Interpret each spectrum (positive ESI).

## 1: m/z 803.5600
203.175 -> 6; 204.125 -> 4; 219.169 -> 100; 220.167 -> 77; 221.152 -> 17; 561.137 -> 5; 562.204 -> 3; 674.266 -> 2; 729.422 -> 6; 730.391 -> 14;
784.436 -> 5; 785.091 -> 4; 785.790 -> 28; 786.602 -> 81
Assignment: Ion formula probably C48H73N4O6+. What was isolated is the M+2 isotope of that ion. RT 851 s.

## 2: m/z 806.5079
241.150 -> 2; 370.163 -> 11 C19H25NNaO5+; 588.306 -> 26; 806.505 -> 100 C48H69N3NaO6+ (precursor)
Assignment: Likely formula C48H69N3O6 ([M+Na]+, ion C48H69N3NaO6+). This scan alone may not settle the call. Confidence 0.75. RT 851 s.
Possible structures for C48H69N3O6 [M+Na]+ (probability): Irganox 3114, CC(C)(C)c1cc(Cn2c(=O)n(Cc3cc(C(C)(C)C)c(O)c(C(C)(C)C)c3)c(=O)n(Cc3cc(C(C)(C)C)c(O)c(C(C)(C)C)c3)c2=O)cc(C(C)(C)C)c1O (0.30); none of these (0.70)

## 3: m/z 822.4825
386.178 -> 8; 518.374 -> 6; 548.283 -> 3; 604.328 -> 100 C34H49KN2O5+•; 766.566 -> 59
Assignment: [M+K]+ of C48H69N3O6; best candidate, uncertain: Irganox 3114, CC(C)(C)c1cc(Cn2c(=O)n(Cc3cc(C(C)(C)C)c(O)c(C(C)(C)C)c3)c(=O)n(Cc3cc(C(C)(C)C)c(O)c(C(C)(C)C)c3)c2=O)cc(C(C)(C)C)c1O. Another ion of the same compound would help confirm this. Confidence 0.53. RT 853 s.

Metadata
Organism: Homo sapiens
MS platform: LTQ Velos ETD
Run details: method: lipidomics LC-MS/MS positive mode; material: cerebrospinal fluid; clinical group: reference population (no known metabolic disease)
Title: Undiagnosed Disease Network Study Results, CSF lipidomics and metabolomics
